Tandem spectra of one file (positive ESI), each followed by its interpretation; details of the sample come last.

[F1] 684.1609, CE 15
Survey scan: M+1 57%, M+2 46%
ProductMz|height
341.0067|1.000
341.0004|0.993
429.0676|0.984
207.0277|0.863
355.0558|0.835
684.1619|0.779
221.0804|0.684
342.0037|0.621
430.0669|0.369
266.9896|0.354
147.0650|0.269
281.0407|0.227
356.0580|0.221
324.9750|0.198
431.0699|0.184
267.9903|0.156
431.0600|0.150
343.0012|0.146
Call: No confident match or formula. Eluted at 1.0 min.

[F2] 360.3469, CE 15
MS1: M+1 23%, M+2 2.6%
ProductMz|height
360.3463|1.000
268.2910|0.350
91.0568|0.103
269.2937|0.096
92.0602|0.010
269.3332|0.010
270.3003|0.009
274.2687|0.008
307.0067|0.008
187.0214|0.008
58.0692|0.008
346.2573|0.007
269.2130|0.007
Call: Ion formula probably C21H46NO3+. The call may need more than this one scan. Eluted at 1.1 min.

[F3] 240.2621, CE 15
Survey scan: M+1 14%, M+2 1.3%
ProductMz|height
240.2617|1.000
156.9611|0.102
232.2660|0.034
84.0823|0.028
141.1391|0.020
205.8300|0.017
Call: Unknown. Eluted at 1.2 min.

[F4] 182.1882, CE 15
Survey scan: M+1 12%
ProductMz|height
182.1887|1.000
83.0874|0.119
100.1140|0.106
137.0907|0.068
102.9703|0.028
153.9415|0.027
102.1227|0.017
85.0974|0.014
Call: Ion formula probably C12H24N+. Eluted at 1.3 min.

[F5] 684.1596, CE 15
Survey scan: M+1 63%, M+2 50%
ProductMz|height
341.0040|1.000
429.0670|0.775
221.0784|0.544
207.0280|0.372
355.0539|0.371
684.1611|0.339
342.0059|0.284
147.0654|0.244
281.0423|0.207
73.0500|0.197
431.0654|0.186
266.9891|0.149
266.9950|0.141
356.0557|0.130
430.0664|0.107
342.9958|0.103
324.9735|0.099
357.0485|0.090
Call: Tentative formulas, best first: C36H31NO11P+ (score 0.23, explains 100%); C32H30NO16+ (score 0.10, explains 100%). Eluted at 1.5 min.

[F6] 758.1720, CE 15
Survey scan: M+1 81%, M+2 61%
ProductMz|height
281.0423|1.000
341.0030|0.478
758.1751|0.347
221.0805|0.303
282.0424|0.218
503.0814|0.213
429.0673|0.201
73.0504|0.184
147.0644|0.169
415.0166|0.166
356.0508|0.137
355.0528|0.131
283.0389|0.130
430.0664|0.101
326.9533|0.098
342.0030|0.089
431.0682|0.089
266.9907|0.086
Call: No confident match or formula. Eluted at 1.6 min.

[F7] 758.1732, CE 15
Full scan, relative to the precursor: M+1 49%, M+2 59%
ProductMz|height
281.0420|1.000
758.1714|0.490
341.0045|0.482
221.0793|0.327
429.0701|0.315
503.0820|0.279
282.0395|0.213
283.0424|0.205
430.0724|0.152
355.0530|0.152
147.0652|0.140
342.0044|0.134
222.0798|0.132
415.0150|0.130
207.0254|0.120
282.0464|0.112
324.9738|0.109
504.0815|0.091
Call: Tentative formulas, best first: C24H41NO24P+ (score 0.11, explains 100%). Eluted at 1.4 min.

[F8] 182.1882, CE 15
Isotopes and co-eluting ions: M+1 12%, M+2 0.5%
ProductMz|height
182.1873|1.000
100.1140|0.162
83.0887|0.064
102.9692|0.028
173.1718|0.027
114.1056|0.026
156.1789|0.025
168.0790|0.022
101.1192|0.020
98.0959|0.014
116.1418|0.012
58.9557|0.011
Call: Fragments with one fitting formula: 116.1418 C7H18N+, 98.0959 C6H12N+. Eluted at 1.0 min.

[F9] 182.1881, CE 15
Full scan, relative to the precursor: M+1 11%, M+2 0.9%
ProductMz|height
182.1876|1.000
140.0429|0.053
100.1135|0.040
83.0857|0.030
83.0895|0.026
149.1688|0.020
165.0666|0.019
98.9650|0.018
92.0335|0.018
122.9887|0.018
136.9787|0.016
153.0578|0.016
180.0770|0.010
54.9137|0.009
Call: No confident match or formula. Eluted at 1.0 min.

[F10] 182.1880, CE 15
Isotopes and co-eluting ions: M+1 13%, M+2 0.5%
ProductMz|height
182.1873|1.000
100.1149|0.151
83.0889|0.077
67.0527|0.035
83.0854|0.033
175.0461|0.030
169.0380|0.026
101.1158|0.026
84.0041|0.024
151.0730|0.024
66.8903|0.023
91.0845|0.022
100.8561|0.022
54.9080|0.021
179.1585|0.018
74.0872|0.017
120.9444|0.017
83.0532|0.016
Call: Fragments with one fitting formula: 83.0854 C6H11+. Eluted at 1.6 min.

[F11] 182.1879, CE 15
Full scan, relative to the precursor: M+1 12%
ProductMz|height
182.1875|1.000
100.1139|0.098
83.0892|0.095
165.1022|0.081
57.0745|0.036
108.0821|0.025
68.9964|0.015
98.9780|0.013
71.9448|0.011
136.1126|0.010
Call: Unassigned. Eluted at 1.2 min.

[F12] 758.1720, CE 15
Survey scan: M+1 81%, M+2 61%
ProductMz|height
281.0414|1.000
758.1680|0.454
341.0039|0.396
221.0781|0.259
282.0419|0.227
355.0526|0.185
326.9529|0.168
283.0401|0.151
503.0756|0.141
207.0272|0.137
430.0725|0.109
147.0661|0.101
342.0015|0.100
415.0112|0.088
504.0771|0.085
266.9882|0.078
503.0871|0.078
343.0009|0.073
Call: Unknown. Eluted at 1.6 min.

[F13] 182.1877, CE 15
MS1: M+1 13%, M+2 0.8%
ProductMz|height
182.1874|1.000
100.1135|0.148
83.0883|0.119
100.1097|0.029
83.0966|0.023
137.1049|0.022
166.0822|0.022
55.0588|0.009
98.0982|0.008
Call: Fragments with one fitting formula: 100.1097 C6H14N+. Eluted at 1.6 min.

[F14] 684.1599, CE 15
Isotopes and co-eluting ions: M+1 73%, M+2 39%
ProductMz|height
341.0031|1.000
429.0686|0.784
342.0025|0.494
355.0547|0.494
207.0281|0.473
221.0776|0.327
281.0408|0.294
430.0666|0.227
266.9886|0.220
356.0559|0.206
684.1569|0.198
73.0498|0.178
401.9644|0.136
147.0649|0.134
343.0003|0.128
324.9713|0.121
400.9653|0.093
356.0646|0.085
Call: Not annotated. Eluted at 1.4 min.

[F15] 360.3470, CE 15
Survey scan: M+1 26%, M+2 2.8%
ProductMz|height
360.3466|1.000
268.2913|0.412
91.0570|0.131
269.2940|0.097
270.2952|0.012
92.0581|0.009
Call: Ion formula probably C21H46NO3+. The call may need more than this one scan. Eluted at 0.9 min.

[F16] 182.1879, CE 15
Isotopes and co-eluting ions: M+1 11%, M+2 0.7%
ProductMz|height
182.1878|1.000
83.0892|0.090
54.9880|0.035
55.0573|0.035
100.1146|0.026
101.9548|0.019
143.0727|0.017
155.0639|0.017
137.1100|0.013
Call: Ion formula probably C12H24N+. Eluted at 1.1 min.

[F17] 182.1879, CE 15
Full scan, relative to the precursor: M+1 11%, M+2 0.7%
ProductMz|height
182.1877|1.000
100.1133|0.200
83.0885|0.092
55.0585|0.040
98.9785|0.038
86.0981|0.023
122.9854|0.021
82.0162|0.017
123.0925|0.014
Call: Unknown. Eluted at 1.3 min.

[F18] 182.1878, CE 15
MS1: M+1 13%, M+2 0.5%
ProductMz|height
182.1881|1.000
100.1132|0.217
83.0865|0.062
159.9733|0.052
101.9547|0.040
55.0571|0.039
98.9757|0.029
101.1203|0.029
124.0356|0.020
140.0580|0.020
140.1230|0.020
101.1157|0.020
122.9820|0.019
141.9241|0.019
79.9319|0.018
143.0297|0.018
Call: Tentative formulas, best first: C12H24N+ (score 0.25, explains 32%). Eluted at 1.4 min.

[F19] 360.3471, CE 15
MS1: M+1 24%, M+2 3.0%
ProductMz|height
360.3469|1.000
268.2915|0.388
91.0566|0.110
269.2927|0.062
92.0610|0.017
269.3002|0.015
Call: Ion formula probably C21H46NO3+. The call may need more than this one scan. Eluted at 1.2 min.

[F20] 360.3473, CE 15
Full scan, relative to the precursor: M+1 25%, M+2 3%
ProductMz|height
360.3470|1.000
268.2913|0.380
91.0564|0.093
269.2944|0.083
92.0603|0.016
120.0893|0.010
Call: Ion formula probably C21H46NO3+. The call may need more than this one scan. Eluted at 1.0 min.

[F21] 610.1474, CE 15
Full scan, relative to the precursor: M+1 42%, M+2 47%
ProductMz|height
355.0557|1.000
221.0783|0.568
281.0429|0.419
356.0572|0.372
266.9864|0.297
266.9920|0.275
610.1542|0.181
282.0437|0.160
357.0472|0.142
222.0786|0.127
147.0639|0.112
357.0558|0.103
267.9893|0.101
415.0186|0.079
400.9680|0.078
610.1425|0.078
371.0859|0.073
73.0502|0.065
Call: Tentative formulas, best first: C31H29ClNO10+ (score 0.12, explains 94%). Eluted at 1.6 min.

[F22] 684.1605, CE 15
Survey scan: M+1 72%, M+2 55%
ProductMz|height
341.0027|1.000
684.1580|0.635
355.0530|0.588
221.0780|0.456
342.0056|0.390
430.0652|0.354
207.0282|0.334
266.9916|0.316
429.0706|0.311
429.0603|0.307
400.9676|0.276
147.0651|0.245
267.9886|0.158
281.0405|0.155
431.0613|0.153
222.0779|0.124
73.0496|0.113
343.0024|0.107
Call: Unknown. Eluted at 1.6 min.

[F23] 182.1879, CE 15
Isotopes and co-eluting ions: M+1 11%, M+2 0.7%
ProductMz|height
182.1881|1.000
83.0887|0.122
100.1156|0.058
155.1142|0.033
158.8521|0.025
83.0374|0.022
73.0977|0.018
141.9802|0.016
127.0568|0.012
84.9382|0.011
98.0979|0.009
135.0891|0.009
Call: Ion formula probably C12H24N+. Eluted at 1.3 min.

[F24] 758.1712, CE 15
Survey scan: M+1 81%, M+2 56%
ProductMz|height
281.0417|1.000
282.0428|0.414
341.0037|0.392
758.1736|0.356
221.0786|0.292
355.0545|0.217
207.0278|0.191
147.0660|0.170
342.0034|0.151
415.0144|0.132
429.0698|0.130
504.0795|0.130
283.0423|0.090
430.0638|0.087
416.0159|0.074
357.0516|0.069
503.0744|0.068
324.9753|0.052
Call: Tentative formulas, best first: C38H32NO16+ (score 0.34, explains 97%). Eluted at 1.6 min.

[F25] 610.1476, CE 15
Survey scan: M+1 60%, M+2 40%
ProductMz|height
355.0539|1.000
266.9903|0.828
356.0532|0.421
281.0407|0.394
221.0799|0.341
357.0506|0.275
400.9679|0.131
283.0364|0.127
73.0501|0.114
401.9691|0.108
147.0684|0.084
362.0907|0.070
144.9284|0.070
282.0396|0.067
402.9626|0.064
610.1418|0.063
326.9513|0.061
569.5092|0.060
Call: No confident match or formula. Eluted at 1.5 min.

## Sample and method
MS platform: Waters SYNAPT G2-S
